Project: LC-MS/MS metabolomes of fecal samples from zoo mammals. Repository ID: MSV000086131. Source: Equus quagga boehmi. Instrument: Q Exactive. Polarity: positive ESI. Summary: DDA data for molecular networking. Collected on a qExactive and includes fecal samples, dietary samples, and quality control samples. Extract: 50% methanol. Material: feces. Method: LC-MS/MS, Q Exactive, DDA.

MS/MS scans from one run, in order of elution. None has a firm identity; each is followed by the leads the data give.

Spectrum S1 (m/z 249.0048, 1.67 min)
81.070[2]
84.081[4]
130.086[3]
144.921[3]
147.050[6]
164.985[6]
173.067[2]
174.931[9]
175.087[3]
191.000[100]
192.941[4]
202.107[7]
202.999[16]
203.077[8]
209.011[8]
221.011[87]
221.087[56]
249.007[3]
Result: Precursor loses CO to 221.011, CH2O2 to 202.999.

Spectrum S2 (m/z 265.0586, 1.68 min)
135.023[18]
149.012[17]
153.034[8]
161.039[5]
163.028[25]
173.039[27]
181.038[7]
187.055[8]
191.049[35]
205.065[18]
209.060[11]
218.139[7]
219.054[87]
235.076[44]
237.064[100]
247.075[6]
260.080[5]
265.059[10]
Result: Reads as calcium adduct ion (CaC8H17O7+).

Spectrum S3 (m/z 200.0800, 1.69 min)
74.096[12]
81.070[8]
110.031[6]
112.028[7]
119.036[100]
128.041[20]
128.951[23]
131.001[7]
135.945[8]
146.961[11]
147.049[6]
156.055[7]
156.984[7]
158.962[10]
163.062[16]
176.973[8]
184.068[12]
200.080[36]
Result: Small ions: 81.070 C6H9+.
